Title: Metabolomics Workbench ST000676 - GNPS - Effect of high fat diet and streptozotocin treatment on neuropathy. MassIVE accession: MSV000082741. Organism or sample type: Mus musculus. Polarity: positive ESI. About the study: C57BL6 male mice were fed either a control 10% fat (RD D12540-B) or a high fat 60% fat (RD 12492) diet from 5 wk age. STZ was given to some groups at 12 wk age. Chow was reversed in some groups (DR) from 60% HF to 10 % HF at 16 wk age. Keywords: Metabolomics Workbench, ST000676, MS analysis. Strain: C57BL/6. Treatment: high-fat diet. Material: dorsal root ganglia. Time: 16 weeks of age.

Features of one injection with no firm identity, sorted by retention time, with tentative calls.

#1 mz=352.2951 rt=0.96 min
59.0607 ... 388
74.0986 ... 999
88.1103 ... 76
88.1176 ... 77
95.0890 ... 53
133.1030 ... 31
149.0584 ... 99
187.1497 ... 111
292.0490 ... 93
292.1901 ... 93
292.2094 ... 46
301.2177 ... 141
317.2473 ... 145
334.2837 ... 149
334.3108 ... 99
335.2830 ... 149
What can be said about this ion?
Mass differences fit H2O to 334.2837. Low-mass fragments fit 59.0607 C2H7N2+. No formula scored well. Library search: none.

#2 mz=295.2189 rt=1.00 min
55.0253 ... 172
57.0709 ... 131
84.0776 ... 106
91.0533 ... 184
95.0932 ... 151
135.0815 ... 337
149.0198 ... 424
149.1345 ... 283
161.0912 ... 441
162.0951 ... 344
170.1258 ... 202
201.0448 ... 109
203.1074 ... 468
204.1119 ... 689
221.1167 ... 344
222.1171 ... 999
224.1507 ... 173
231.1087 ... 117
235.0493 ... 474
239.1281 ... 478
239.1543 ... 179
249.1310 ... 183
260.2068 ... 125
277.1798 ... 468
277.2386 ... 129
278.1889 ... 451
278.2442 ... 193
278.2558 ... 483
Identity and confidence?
Low-mass fragments fit 91.0533 C7H7+. No formula scored well. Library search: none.

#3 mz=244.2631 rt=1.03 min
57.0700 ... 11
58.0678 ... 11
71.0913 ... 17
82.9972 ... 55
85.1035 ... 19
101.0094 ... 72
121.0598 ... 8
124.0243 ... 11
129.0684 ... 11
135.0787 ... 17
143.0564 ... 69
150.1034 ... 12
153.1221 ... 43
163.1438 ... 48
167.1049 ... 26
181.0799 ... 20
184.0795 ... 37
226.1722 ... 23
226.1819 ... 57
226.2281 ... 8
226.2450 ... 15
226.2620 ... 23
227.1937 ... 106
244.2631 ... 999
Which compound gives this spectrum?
Low-mass fragments fit 57.0700 C4H9+. No formula scored well. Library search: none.

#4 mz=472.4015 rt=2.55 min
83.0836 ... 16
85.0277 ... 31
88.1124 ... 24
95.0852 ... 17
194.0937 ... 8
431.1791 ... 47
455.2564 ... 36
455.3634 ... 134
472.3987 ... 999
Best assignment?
Low-mass fragments fit 95.0852 C7H11+, 88.1124 C5H14N+, 85.0277 C4H5O2+. No formula scored well. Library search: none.

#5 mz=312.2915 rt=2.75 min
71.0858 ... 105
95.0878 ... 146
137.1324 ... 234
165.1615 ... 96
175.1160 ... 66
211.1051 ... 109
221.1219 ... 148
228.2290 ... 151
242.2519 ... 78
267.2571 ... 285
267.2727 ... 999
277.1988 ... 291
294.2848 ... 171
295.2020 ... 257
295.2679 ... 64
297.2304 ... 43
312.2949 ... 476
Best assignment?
Low-mass fragments fit 137.1324 C10H17+, 71.0858 C5H11+. No formula scored well. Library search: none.

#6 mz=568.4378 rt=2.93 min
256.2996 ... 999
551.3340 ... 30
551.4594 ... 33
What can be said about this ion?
Tentative formulas, best first: C36H58NO4+, score 0.20. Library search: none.

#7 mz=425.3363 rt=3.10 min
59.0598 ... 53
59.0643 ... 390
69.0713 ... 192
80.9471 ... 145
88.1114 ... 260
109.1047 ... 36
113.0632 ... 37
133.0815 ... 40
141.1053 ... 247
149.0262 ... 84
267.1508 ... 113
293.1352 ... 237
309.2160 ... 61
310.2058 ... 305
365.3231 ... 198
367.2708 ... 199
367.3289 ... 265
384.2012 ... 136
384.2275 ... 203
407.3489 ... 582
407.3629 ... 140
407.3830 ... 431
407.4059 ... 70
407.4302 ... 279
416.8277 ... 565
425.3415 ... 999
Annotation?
Low-mass fragments fit 88.1114 C5H14N+, 59.0598 C2H7N2+. No formula scored well. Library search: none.

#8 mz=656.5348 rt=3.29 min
270.3146 ... 791 "C18H40N+"
271.3183 ... 599
639.5030 ... 163 "C34H71O10+ (NH3 lost)"
656.5303 ... 999 "C34H74NO10+ (precursor)"
What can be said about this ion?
Ion formula probably C34H74NO10+.

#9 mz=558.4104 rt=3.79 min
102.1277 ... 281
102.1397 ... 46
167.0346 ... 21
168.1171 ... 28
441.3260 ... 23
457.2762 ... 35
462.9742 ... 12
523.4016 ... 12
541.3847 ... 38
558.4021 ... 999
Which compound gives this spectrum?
Mass differences fit NH3 to 541.3847. Low-mass fragments fit 102.1277 C6H16N+. No formula scored well. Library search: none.

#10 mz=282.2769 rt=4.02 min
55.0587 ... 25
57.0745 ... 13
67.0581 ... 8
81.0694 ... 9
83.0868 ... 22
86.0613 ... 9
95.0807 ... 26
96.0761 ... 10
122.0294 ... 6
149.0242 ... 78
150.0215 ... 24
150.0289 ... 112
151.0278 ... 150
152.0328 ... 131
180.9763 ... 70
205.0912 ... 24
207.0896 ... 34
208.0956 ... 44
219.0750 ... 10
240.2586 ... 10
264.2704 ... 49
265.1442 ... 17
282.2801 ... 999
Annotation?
Low-mass fragments fit 81.0694 C6H9+. No formula scored well. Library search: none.

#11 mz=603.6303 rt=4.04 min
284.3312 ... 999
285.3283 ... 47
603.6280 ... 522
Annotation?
Tentative formulas, best first: C39H79N4+, score 0.10. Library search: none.

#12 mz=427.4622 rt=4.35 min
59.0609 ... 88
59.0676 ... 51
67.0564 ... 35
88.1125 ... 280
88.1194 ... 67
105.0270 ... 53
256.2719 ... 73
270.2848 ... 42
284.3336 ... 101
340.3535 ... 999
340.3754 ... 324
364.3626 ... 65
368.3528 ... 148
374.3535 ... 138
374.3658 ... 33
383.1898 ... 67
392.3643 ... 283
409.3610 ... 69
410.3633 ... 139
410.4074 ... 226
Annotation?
Low-mass fragments fit 88.1125 C5H14N+, 59.0609 C2H7N2+. No formula scored well. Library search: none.

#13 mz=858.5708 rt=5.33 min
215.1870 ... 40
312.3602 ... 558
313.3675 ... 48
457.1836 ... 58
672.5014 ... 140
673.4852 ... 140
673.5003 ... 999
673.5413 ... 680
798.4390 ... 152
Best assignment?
Ion formula probably C50H76N5O7+. This ion alone may not settle the call.

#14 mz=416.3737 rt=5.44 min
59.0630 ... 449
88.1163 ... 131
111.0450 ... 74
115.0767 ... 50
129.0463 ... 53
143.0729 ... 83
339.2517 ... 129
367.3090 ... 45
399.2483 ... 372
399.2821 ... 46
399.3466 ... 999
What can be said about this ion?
Ion formula probably C24H50NO4+.

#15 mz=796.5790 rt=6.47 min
184.0732 ... 118 "C5H15NO4P+"
579.5332 ... 24 "C37H71O4+"
580.5381 ... 136
607.5610 ... 10
653.5506 ... 26 "C43H73O4+ (C2H10NO4P lost)"
655.5674 ... 27 "C43H75O4+ (C2H8NO4P lost)"
779.5678 ... 21
796.5854 ... 999 "C45H83NO8P+ (precursor)"
Best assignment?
Ion formula probably C45H83NO8P+.

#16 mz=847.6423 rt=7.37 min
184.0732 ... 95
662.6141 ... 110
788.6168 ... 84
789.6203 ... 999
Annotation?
Ion formula probably C50H89NO7P+. The selected precursor is its M+1 isotope peak.

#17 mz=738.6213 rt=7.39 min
252.2649 ... 11
264.2687 ... 132 "C18H34N+"
282.2788 ... 12 "C18H36NO+"
444.3327 ... 6 "C24H46NO6+"
546.5612 ... 9 "C37H72NO+ (C7H12O6 lost)"
558.5590 ... 69 "C38H72NO+ (C6H12O6 lost)"
560.5854 ... 17
576.5661 ... 28
695.4979 ... 26
736.3464 ... 5
738.6242 ... 999 "C44H84NO7+ (precursor)"
What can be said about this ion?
Likely the lipid HexCer 38:1;O2 (C44H85NO8, [M+H-H2O]+).

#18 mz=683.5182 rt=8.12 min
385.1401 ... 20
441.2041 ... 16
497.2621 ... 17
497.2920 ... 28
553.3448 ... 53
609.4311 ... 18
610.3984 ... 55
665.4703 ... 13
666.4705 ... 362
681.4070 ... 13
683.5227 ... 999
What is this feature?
Ion formula probably C41H72NaO6+. This ion alone may not settle the call.

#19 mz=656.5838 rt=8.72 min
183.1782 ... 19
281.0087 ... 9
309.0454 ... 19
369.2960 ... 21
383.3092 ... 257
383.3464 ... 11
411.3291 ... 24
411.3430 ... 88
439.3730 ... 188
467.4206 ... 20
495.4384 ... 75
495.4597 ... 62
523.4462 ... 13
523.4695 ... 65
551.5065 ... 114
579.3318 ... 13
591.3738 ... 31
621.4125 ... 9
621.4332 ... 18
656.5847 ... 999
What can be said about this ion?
The ion is C39H78NO6+. This scan alone may not settle the call.
